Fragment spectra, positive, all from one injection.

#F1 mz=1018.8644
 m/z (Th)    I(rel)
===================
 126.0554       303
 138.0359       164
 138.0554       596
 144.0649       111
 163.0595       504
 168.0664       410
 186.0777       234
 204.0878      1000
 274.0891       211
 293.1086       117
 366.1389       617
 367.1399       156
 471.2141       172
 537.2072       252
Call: Low-mass fragments fit 144.0649 C6H10NO3+, 138.0554 C7H8NO2+, 126.0554 C6H8NO2+. Formula: undetermined. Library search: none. It comes off at 14 s.

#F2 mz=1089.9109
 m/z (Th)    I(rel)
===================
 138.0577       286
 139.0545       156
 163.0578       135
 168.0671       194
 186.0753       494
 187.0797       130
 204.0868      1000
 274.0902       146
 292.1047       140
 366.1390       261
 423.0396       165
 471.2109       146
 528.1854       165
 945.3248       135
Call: Formula: undetermined. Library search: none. It comes off at 14 s.

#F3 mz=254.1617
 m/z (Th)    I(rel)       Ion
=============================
  98.0582       107
  98.9774        43
 104.1071        58 C5H14NO+
 110.0730        58
 122.0980        46
 125.0390        38
 125.0711       154 C6H9N2O+
 154.0744        54
 167.1186       274 C9H15N2O+ loss of C2H5N3O
 168.1199        40
 194.1298        82 C10H16N3O+ loss of CH4N2O
 195.1134      1000 C10H15N2O2+ loss of CH5N3
 196.1150        72
 254.1613        38 C11H20N5O2+ precursor
Call: Tentatively Verpacamide A, NC(N)=NCCCC1NC(=O)C2CCCN2C1=O or a related isomer (C11H19N5O2, [M+H]+). Class: Carboxylic acids and derivatives. Estimated probability 0.64. It comes off at 18 s.
Candidates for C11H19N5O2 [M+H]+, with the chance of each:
  Verpacamide A, NC(N)=NCCCC1NC(=O)C2CCCN2C1=O: 0.64
  none of these: 0.36

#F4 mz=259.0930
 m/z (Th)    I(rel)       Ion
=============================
  84.0439      1000 C4H6NO+
  84.0784       137
  85.0241       100
 102.0546       208 C4H8NO2+
 122.0602        86 C7H8NO+
 126.0660       355
 128.0728       107
 130.0502       723 C5H8NO3+
 131.0573       113
 148.0586       270
 167.0819       153 C8H11N2O2+ loss of C2H4O4
 184.0338        76
 213.0969        91
 215.1403       106
Call: Best ion formula, uncertain: C10H15N2O6+. Estimated probability 0.85. It comes off at 25 s.

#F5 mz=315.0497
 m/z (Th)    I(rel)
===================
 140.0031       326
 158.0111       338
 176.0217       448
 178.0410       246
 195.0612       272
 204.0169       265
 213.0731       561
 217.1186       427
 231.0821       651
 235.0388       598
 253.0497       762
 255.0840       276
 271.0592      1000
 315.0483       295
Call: Best ion formula, uncertain: C16H11O7+. A better scan would help confirm this. Much of the strong signal is not assigned to this ion. It comes off at 26 s.

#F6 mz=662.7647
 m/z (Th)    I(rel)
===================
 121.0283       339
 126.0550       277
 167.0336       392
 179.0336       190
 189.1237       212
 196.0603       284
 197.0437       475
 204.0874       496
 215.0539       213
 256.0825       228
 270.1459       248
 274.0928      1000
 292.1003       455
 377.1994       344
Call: Formula: undetermined. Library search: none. It comes off at 41 s.

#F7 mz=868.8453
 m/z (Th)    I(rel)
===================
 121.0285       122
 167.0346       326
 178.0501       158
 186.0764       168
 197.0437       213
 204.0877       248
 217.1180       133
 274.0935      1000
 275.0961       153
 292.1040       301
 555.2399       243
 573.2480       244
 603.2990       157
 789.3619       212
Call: Formula: undetermined. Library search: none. It comes off at 54 s.

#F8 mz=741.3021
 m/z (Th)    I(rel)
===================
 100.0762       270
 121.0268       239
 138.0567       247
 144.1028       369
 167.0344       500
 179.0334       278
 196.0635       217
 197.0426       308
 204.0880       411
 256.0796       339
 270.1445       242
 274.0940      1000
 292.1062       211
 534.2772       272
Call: Low-mass fragments fit 144.1028 C7H14NO2+, 100.0762 C5H10NO+. Formula: undetermined. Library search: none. It comes off at 74 s.

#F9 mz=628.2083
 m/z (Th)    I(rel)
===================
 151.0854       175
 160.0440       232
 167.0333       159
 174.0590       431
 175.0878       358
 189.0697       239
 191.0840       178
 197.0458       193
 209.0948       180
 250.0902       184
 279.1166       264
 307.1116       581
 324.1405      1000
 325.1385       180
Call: Formula: undetermined. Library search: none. It comes off at 81 s.

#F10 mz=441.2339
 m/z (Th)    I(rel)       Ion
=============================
 102.0516       144
 116.0723       228
 147.0760       214 C5H11N2O3+
 155.1183       186 C8H15N2O+
 169.1323      1000 C9H17N2O+
 173.1288       191 C8H17N2O2+
 188.0710       367 C11H10NO2+
 189.0744       151
 197.1281       327 C10H17N2O2+
 200.1399       136 C9H18N3O2+
 209.0938       169 C13H11N3+•
 213.1229       424 C10H17N2O3+
 214.1257       162
 227.1044       332 C13H13N3O+•
Call: Best ion formula, uncertain: C20H33N4O7+. A better scan would help confirm this. Estimated probability 0.77. It comes off at 85 s.

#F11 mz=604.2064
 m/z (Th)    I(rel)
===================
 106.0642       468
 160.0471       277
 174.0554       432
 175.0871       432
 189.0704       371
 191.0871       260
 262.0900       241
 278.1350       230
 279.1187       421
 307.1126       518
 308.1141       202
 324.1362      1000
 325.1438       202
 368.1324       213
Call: Formula: undetermined. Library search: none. It comes off at 86 s.

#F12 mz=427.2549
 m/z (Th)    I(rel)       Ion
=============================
  86.0967       109 C5H12N+
 106.0635       196
 120.0771       132 C3H10N3O2+
 126.0544       248 C6H8NO2+
 141.1081       134
 183.1501       341 C10H19N2O+
 198.0859       129 C8H12N3O3+
 199.1085       209 C9H15N2O3+
 211.1435       258 C11H19N2O2+
 217.1208      1000
 227.1020       116 C10H15N2O4+
 262.1431       132 C15H20NO3+
 314.1713       563 C14H24N3O5+
 315.1755       212
Call: Ion C20H35N4O6+, likely [M+H]+ of C20H34N4O6; structure open. A better scan would help confirm this. Estimated probability 0.70. It comes off at 93 s.

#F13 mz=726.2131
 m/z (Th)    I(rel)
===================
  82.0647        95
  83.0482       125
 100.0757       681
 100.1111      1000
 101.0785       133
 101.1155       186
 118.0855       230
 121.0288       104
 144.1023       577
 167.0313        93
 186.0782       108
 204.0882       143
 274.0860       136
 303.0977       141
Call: Low-mass fragments fit 144.1023 C7H14NO2+, 118.0855 C5H12NO2+, 100.1111 C6H14N+, 82.0647 C5H8N+. Formula: undetermined. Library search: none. It comes off at 98 s.

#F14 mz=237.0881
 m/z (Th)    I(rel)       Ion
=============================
  92.0479        87
  95.0523        27
 108.0417        20
 110.0569        35
 120.0444      1000 C7H6NO+
 121.0286       129 C7H5O2+
 121.0487       129
 122.0469        22
 124.0372        21
 162.0549       245 C9H8NO2+ (piece *C(=O)c1ccc(NC(C)=O)cc1)
 231.0468        23
Call: Likely 2-[(4-acetamidobenzoyl)amino]acetic acid, CC(=O)Nc1ccc(C(=O)NCC(=O)O)cc1 (C11H12N2O4, [M+H]+). Estimated probability 0.74. It comes off at 99 s.
Candidates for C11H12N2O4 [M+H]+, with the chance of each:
  2-[(4-acetamidobenzoyl)amino]acetic acid, CC(=O)Nc1ccc(C(=O)NCC(=O)O)cc1: 0.74
  none of these: 0.26

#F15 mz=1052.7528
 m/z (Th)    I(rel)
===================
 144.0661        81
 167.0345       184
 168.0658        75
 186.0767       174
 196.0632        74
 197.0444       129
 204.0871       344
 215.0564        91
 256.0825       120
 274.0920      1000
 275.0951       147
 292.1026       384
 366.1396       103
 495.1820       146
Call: Low-mass fragments fit 144.0661 C6H10NO3+. Formula: undetermined. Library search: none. It comes off at 100 s.

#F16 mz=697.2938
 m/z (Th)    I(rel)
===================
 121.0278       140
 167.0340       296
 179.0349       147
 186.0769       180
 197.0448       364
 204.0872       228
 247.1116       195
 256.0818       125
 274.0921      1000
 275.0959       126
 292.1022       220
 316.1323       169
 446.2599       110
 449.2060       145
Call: Formula: undetermined. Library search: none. It comes off at 102 s.

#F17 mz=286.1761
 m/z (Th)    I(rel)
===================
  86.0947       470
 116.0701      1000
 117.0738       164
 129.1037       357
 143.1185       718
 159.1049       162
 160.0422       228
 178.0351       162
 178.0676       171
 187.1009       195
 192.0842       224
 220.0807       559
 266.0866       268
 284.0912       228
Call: Best ion formula, uncertain: C13H24N3O4+. A better scan would help confirm this. Much of the strong signal is not assigned to this ion. It comes off at 105 s.

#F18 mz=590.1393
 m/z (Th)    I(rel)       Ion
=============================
 106.0653       507  C7H8N+
 159.0941       337 C7H15N2S+
 160.0435       372 C6H10NO2S+
 177.0337       266
 195.0247       260
 201.0679       885
 241.0310      1000
 241.0582       327
 259.0713       428
 293.0598       348
 298.0513       589
 333.0909       955
 334.0899       387
 431.1023       483
Call: Ion C22H32N5O8S3+, likely [M+H]+ of C22H31N5O8S3; structure open. Estimated probability 0.78. It comes off at 106 s.
Candidates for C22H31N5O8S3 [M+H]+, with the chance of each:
  CC1(C)SC(C(NC(=O)C(N)c2ccccc2)C(=O)NC(CSSCC(N)C(=O)O)C(=O)O)NC1C(=O)O (in silico): 0.21
  none of these: 0.79

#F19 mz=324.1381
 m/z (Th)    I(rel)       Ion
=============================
  91.0532       167 C7H7+ benzyl/tropylium
 106.0645      1000 C7H8N+ (piece *C(N)c1ccccc1)
 114.0370       501 C5H8NS+
 128.0522       658 C6H10NS+
 132.0808       225 C9H10N+
 147.0913       474 C9H11N2+
 160.0427       807 C6H10NO2S+ (piece *C1NC(C(=O)O)C(C)(C)S1)
 174.0587       382 C7H12NO2S+ (piece *CC1NC(C(=O)O)C(C)(C)S1)
 175.0862       229 C10H11N2O+
 189.0697       634 C7H13N2O2S+ (piece *NCC1NC(C(=O)O)C(C)(C)S1)
 216.0836       283 C13H14NS+
 227.1187       121 C14H15N2O+ loss of CH7NO2S
 262.0913       148 C14H16NO2S+ loss of CH6N2O
 307.1103       145 C15H19N2O3S+ loss of NH3
Call: Likely CC1(C)SC(CNC(=O)C(N)c2ccccc2)NC1C(=O)O (C15H21N3O3S, [M+H]+). Estimated probability 0.77. It comes off at 106 s.
Candidates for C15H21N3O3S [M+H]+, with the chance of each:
  CC1(C)SC(CNC(=O)C(N)c2ccccc2)NC1C(=O)O: 0.77
  none of these: 0.23

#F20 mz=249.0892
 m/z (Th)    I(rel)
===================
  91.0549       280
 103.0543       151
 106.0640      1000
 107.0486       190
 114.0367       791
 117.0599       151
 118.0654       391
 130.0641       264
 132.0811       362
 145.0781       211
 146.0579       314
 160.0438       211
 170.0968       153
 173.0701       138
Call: Low-mass fragments fit 170.0968 C12H12N+, 132.0811 C9H10N+, 118.0654 C8H8N+, 103.0543 C8H7+, 91.0549 C7H7+. Formula: undetermined. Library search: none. It comes off at 108 s.

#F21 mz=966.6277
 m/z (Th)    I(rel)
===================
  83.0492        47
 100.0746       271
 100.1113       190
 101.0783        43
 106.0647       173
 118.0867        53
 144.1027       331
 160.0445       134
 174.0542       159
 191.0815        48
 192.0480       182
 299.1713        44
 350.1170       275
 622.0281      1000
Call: Low-mass fragments fit 144.1027 C7H14NO2+, 118.0867 C5H12NO2+, 106.0647 C7H8N+, 100.1113 C6H14N+. Formula: undetermined. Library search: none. It comes off at 109 s.

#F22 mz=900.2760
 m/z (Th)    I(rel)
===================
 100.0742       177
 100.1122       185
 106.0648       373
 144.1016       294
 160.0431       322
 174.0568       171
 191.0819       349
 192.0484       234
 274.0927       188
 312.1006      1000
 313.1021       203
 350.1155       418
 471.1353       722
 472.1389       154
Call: Low-mass fragments fit 106.0648 C7H8N+, 100.1122 C6H14N+. Formula: undetermined. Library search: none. It comes off at 111 s.

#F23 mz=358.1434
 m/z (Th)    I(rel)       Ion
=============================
  84.0442        79 C4H6NO+
 104.0527        97 C4H10NS+
 116.0704       568 C5H10NO2+
 117.0740        31
 120.0807        77 C8H10N+
 122.0596       127 C7H8NO+
 139.0879        47
 167.0820      1000 C8H11N2O2+
 168.0844        62
 195.0758        97 C9H11N2O3+
 215.0839        27
 217.1319        94
 247.1145        24
 263.1367        65
Call: Ion C15H24N3O5S+, likely [M+H]+ of C15H23N3O5S; structure open. Estimated probability 0.83. It comes off at 113 s.
Candidates, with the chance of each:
  CSCCC(NC(=O)C1CCC(=O)N1)C(=O)N1CCCC1C(=O)O as [M+H]+ (in silico): 0.20
  Glu-Met-Pro, CSCCC(NC(=O)C(N)CCC(=O)O)C(=O)N1CCCC1C(=O)O as [M+H-H2O]+: 0.04
  none of these: 0.76

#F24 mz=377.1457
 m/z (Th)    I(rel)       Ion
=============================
 106.0653        50  C7H8N+
 116.0724        81
 172.0883       269 C12H12O+•
 198.0707        59 C4H12N3O6+
 200.0825        86 C11H10N3O+
 204.1377       148 C13H18NO+
 214.0979        66 C12H12N3O+
 216.0760       126 C11H10N3O2+
 243.0881      1000 C12H11N4O2+
 244.0900        97
 285.1011        54
 357.1172        64
 375.1311        91
 377.1459       182 C17H21N4O6+ precursor
Call: [M+H]+ of C17H20N4O6; best candidate, uncertain: Riboflavin, Cc1cc2nc3c(=O)[nH]c(=O)nc-3n(CC(O)C(O)C(O)CO)c2cc1C. Class: Pteridines and derivatives. Estimated probability 0.69. It comes off at 113 s.
Candidates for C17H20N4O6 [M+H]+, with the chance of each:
  Riboflavin, Cc1cc2nc3c(=O)[nH]c(=O)nc-3n(CC(O)C(O)C(O)CO)c2cc1C: 0.69
  Cc1cc2nc(-c3nnco3)c(=O)n(CC(O)C(O)C(O)CO)c2cc1C: 0.08
  Cc1cc2nc3[nH]c(=O)n(CC(O)C(O)C(O)CO)c(=O)c3nc2cc1C: 0.05
  Cc1cccc2c1nc1c(=O)n(C)c(=O)nc-1n2CC(O)C(O)C(O)CO: 0.05
  none of these: 0.13

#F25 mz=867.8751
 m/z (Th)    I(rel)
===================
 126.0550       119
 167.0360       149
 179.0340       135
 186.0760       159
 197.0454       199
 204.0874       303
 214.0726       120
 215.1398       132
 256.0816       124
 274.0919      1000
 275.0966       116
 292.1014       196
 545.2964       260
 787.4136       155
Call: Formula: undetermined. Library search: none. It comes off at 114 s.

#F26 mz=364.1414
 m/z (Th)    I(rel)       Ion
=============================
 120.0807       329 C8H10N+
 125.0955       133 C8H13O+
 133.1002       229 C10H13+
 161.0950       273 C11H13O+
 179.1068       184 C11H15O2+
 184.0069       152 C7H6NO3S+
 189.0927       226
 202.0174       187 C7H8NO4S+
 207.1016       166 C12H15O3+
 208.0788       193
 225.1110       141 C12H17O4+
 229.0887      1000 C11H17O3S+
 230.0931       138
 282.1174       154 C14H20NO3S+ loss of CH6O4
Call: Ion C15H26NO7S+, likely [M+H]+ of C15H25NO7S; structure open. Estimated probability 0.88. It comes off at 118 s.
Candidates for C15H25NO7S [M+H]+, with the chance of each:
  NC(CSC(CC(=O)CCCCCCCC(=O)O)C(=O)O)C(=O)O (in silico): 0.12
  NC(CSC(CC(=O)O)C(=O)CCCCCCCC(=O)O)C(=O)O (in silico): 0.03
  none of these: 0.85

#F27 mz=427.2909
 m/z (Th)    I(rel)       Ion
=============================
 116.0702        87 C5H10NO2+
 129.1010        75
 169.1338       197 C9H17N2O+
 183.1483       188 C10H19N2O+
 185.1657        91 C10H21N2O+
 197.1281        85 C10H17N2O2+
 211.1432       264 C11H19N2O2+
 215.1397       357 C10H19N2O3+
 217.1104       471 C13H15NO2+•
 218.1106        97
 232.1333      1000 C14H18NO2+
 233.1351       334
 234.1144        81
 408.1625        74
Call: Ion C21H39N4O5+, likely [M+H]+ of C21H38N4O5; structure open. A better scan would help confirm this. Estimated probability 0.90. It comes off at 118 s.
Candidates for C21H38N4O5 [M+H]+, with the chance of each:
  CC(C)CC(NC(=O)C(N)C(C)C)C(=O)N1CCCC1C(=O)NC(C(=O)O)C(C)C: 0.04
  CCC(C)C(NC(=O)C(N)C(C)C)C(=O)N1CCCC1C(=O)NC(C(=O)O)C(C)C (in silico): 0.03
  CC(C)CC(N)C(=O)NC(C(=O)N1CCCC1C(=O)NC(C(=O)O)C(C)C)C(C)C (in silico): 0.03
  none of these: 0.90

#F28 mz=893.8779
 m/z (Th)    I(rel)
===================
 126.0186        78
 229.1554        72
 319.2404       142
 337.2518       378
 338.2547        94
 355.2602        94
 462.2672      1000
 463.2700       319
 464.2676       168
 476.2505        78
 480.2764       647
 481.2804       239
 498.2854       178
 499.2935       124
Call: Low-mass fragments fit 126.0186 C5H4NO3+. Formula: undetermined. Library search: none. It comes off at 126 s.

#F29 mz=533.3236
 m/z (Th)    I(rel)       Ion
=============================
 126.0216      1000 C2H8NO3S+
 159.1157       274 C12H15+
 161.1318       187 C12H17+
 208.0640       417 C7H14NO4S+
 319.2436       253
 335.2359       278
 337.2519       560
 338.2552       165
 355.2610       417
 460.2499       314 C23H40O7S+•
 462.2653       583 C26H40NO4S+ loss of H9NO3
 463.2673       167
 478.2607       217
 480.2743       444 C26H42NO5S+ loss of 2 H2O + NH3
Call: Likely taurohyocholic acid, CC(CCC(=O)NCCS(=O)(=O)O)C1CCC2C3C(O)C(O)C4CC(O)CCC4(C)C3CCC12C or a close isomer (C26H45NO7S, [M+NH4]+). Class: Steroids and steroid derivatives. Estimated probability 0.78. It comes off at 130 s.
Candidates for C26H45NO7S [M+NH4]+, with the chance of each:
  taurohyocholic acid, CC(CCC(=O)NCCS(=O)(=O)O)C1CCC2C3C(O)C(O)C4CC(O)CCC4(C)C3CCC12C: 0.40
  CC(CCC(=O)NCCS(=O)(=O)O)C1CCC2C3(O)CCC4CC(O)CCC4(C)C3CC(O)C12C: 0.13
  CC(CCC(=O)NCCS(=O)(=O)O)C1CCC2(O)C3C(O)CC4CC(O)CCC4(C)C3CCC12C: 0.08
  CC(CCC(=O)NCCS(=O)(=O)O)C1CCC2C3C(O)CC4CC(O)CCC4(C)C3(O)CCC12C: 0.06
  none of these: 0.33

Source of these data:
Source: Mus musculus
Instrument: impact
Study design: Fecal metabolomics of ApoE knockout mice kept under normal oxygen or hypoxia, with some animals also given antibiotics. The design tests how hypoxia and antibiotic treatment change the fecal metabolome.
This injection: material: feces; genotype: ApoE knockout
Data set: ApoE-Knockout Mice Hypoxia Antibiotics
Accession: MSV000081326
